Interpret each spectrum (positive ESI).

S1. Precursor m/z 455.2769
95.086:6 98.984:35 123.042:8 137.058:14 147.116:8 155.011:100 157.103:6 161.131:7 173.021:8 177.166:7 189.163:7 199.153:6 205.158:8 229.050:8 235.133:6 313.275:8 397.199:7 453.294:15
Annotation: Best ion formula, uncertain: C21H44O8P+. Likely class: Glycerophospholipids. This scan alone may not settle the call. (p = 0.73). RT = 6.5 min.
Peak formulas, by exact mass: 397.199: C17H34O8P+ (C4H10 lost) | 313.275: C19H37O3+ | 205.158: C14H21O+ | 189.163: C14H21+ | 173.021: C3H10O6P+ | 155.011: C3H8O5P+ | 147.116: C11H15+ | 98.984: H4O4P+ | 95.086: C7H11+

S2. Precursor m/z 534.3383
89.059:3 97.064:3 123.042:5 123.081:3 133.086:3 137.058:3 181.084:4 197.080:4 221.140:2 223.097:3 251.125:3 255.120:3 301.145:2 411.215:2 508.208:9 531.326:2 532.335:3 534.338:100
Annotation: Small ions: 89.059 C4H9O2+. RT = 6.8 min

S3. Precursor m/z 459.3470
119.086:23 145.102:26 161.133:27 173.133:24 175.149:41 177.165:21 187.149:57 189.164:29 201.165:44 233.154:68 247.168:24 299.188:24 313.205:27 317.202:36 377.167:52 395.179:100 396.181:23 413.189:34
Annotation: Composition C29H47O4+; not identified further. This scan alone may not settle the call. RT = 6.0 min

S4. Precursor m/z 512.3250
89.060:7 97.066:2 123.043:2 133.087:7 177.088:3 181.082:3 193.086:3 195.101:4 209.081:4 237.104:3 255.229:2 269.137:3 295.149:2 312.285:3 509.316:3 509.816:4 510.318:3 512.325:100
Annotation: Small ions: 89.060 C4H9O2+. RT = 6.8 min

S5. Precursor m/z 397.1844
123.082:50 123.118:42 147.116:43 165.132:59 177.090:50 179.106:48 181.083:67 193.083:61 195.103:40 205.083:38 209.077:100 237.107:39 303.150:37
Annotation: Best ion formula, uncertain: C18H30NaO8+. The call may need more than this one scan. RT = 6.3 min

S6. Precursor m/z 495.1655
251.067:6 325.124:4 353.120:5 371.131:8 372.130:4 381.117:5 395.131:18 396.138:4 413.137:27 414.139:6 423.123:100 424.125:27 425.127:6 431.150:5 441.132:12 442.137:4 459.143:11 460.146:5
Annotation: Best ion formula, uncertain: C27H27O9+. This ion alone may not settle the call. (p = 0.79). RT = 3.9 min.
Peak formulas, by exact mass: 459.143: C27H23O7+ (2 H2O lost) | 441.132: C27H21O6+ (3 H2O lost) | 431.150: C26H23O6+ (CH2O2 + H2O lost) | 423.123: C27H19O5+ (H8O4 lost) | 413.137: C26H21O5+ (CH6O4 lost) | 381.117: C18H21O9+

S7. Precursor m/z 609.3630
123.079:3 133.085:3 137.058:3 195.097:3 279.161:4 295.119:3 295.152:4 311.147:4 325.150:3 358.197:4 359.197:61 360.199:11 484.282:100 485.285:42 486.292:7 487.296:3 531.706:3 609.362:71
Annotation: Best ion formula, uncertain: C34H49N4O6+. Likely class: Tetrapyrroles and derivatives. (p = 0.66). RT = 4.5 min.
Peak formulas, by exact mass: 609.362: C34H49N4O6+ precursor | 484.282: C27H38N3O5+ | 359.197: C20H27N2O4+ | 358.197: C16H28N3O6+

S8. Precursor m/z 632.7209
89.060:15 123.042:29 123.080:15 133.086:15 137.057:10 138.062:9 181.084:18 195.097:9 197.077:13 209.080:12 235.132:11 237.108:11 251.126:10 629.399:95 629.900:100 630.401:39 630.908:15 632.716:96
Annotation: Small ions: 133.086 C6H13O3+, 89.060 C4H9O2+. RT = 7.1 min

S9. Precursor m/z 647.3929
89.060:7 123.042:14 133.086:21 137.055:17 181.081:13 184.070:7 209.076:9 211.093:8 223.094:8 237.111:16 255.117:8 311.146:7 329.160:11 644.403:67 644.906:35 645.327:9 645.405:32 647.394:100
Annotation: Small ions: 133.086 C6H13O3+, 89.060 C4H9O2+. RT = 7.0 min

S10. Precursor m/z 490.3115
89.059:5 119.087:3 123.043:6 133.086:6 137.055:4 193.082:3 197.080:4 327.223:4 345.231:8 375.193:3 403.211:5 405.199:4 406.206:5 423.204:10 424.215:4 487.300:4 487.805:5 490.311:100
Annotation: No confident match or formula. RT = 6.8 min

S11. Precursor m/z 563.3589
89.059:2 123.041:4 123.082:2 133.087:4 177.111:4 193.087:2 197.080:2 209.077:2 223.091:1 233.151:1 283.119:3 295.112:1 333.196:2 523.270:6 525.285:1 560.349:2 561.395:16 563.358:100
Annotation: Small ions: 89.059 C4H9O2+. RT = 7.2 min

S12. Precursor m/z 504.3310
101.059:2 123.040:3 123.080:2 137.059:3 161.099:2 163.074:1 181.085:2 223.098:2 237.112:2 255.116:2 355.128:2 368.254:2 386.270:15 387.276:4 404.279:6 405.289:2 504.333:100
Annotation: Best ion formula, uncertain: C29H46NO6+. (p = 0.69). RT = 4.8 min.
Peak formulas, by exact mass: 504.333: C29H46NO6+ precursor | 405.289: C24H39NO4+• | 404.279: C24H38NO4+ | 386.270: C24H36NO3+ | 368.254: C21H36O5+• | 123.080: C8H11O+ | 101.059: C5H9O2+

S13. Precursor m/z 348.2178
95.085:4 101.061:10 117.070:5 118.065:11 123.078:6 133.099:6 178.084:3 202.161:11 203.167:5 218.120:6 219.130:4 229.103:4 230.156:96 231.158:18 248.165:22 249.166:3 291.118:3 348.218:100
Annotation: Composition C20H30NO4+; not identified further. This scan alone may not settle the call. RT = 3.8 min

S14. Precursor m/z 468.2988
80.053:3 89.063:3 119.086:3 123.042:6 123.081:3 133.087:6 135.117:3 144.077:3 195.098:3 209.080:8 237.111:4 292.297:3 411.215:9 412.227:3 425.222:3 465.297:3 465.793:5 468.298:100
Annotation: Small ions: 135.117 C10H15+, 133.087 C6H13O3+, 123.081 C8H11O+, 119.086 C9H11+. RT = 6.8 min

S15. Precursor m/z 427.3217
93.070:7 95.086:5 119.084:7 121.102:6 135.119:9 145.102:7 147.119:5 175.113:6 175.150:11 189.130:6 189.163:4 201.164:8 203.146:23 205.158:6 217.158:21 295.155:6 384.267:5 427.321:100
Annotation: Composition C28H43O3+; not identified further. RT = 6.4 min

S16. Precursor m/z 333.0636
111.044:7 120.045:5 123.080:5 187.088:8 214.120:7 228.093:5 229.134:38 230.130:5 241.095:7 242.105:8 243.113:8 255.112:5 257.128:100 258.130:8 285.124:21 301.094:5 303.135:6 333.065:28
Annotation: Composition C12H14N4NaO4S+; not identified further. This ion alone may not settle the call. Some main peaks are unassigned, so the spectrum may be mixed. RT = 3.9 min

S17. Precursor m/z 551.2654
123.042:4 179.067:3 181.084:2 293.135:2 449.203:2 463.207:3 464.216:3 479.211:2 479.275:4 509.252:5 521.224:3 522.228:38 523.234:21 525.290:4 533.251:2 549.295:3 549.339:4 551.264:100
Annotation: C33H35N4O4+; most likely C33H34N4O4 as [M+H]+. No structure assigned. Likely class: Tetrapyrroles and derivatives. This scan alone may not settle the call. (p = 0.71). RT = 7.0 min.
Ranked candidates for C33H34N4O4 [M+H]+: CCCC1=C(C)c2cc3nc(cc4[nH]c(cc5[nH]c6c(c1n2)C(=O)OC(=O)c6c5C)C(CC)C4C)C(C(C)=O)=C3C, p=12% | CCC1=C(C)C2=NC1=CC1=NC3=C(C(=O)OC(=O)C3=C1C)C1=NC(=CC3=NC(=C2)C(CC)=C3C)C(C)C1CCCO (in silico), p=3% | other, p=85%
Peak formulas, by exact mass: 551.264: C33H35N4O4+ precursor | 523.234: C31H31N4O4+ (C2H4 lost) | 522.228: C31H30N4O4+• | 509.252: C31H33N4O3+ (C2H2O lost)

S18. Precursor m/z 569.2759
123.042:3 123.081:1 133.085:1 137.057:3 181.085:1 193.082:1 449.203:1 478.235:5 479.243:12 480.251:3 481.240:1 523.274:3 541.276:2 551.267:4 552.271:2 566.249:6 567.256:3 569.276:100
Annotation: Best ion formula, uncertain: C33H37N4O5+. This scan alone may not settle the call. (p = 0.77). RT = 7.1 min.
Peak formulas, by exact mass: 569.276: C33H37N4O5+ precursor | 552.271: C33H36N4O4+• | 551.267: C33H35N4O4+ (H2O lost) | 480.251: C27H34N3O5+ (C6H3N lost) | 479.243: C30H31N4O2+ (C3H6O3 lost) | 478.235: C27H32N3O5+ (C6H5N lost) | 123.081: C8H11O+

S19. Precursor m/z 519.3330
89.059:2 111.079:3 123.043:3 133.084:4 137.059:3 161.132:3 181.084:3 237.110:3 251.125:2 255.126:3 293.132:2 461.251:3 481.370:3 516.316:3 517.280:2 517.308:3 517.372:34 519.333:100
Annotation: Small ions: 161.132 C12H17+, 89.059 C4H9O2+. RT = 7.2 min

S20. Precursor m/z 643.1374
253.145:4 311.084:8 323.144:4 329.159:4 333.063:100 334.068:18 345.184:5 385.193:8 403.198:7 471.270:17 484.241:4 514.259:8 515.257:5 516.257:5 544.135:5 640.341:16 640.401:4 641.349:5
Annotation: Composition C24H28N8NaO8S2+; not identified further. This scan alone may not settle the call. (p = 0.96). RT = 3.9 min

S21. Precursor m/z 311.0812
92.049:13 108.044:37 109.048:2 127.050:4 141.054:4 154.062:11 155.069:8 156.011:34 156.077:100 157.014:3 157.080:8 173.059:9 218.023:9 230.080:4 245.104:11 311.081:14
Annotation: Likely Sulfadimethoxine, COc1cc(NS(=O)(=O)c2ccc(N)cc2)nc(OC)n1 (C12H14N4O4S, [M+H]+). Likely class: Benzene and substituted derivatives. (p = 0.79). RT = 3.9 min.
Ranked candidates for C12H14N4O4S [M+H]+: Sulfadimethoxine, COc1cc(NS(=O)(=O)c2ccc(N)cc2)nc(OC)n1, p=79% | sulphamoprine, COc1cc(OC)nc(NS(=O)(=O)c2ccc(N)cc2)n1, p=9% | Sulfadoxine, COc1ncnc(NS(=O)(=O)c2ccc(N)cc2)c1OC, p=5% | other, p=7%
Peak formulas, by exact mass: 311.081: C12H15N4O4S+ precursor | 245.104: C12H13N4O2+ (H2O2S lost) | 218.023: C6H8N3O4S+ (*S(=O)(=O)Nc1cc(OC)nc(OC)n1) | 156.077: C6H10N3O2+ (*Nc1cc(OC)nc(OC)n1) | 156.011: C6H6NO2S+ (*S(=O)(=O)c1ccc(N)cc1) | 154.062: C6H8N3O2+ (*Nc1cc(OC)nc(OC)n1) | 141.054: C7H9O3+ | 127.050: C5H7N2O2+ | 108.044: C6H6NO+ | 92.049: C6H6N+ (*c1ccc(N)cc1)

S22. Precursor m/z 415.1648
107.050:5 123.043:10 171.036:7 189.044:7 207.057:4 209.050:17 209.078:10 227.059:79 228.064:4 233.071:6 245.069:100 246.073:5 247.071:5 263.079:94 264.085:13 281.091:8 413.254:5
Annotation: Ranked ion formulas (unconfirmed): C17H27N4O6S+ (97% of fragment height). Small ions: 107.050 C7H7O+. RT = 3.6 min

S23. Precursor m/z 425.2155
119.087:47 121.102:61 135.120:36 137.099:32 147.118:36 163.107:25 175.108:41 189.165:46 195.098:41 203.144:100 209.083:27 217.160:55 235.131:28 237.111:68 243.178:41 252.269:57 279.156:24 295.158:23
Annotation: Precursor loses C6H10O4 to 279.156. Small ions: 163.107 C6H15N2O3+, 147.118 C11H15+. RT = 6.4 min

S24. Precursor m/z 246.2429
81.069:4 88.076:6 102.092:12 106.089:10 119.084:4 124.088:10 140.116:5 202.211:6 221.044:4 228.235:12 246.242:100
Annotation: Composition C14H32NO2+; not identified further. This scan alone may not settle the call. RT = 4.5 min

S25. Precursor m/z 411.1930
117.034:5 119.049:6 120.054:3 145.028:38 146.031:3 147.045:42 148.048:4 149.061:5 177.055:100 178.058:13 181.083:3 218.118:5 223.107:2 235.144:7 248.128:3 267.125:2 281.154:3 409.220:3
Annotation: Likely COc1cc(C=CC(=O)NCCCCNC(=O)C=Cc2ccc(O)cc2)ccc1O (C23H26N2O5, [M+H]+). Likely class: Cinnamic acids and derivatives. (p = 0.71). RT = 4.0 min.
Ranked candidates for C23H26N2O5 [M+H]+: COc1cc(C=CC(=O)NCCCCNC(=O)C=Cc2ccc(O)cc2)ccc1O, p=71% | Coumaroyl feruloylputrescine, COc1cc(C=CC(=O)N(CCCCN)C(=O)C=Cc2ccc(O)cc2)ccc1O, p=4% | other, p=25%
Peak formulas, by exact mass: 218.118: C13H16NO2+ (*CCCCNC(=O)C=Cc1ccc(O)cc1) | 177.055: C10H9O3+ feruloyl acylium | 147.045: C9H7O2+ coumaroyl acylium | 145.028: C9H5O2+ | 119.049: C8H7O+ (*C=Cc1ccc(O)cc1) | 117.034: C8H5O+

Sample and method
Organism: Ceratotherium simum simum
Instrument: maXis
Preparation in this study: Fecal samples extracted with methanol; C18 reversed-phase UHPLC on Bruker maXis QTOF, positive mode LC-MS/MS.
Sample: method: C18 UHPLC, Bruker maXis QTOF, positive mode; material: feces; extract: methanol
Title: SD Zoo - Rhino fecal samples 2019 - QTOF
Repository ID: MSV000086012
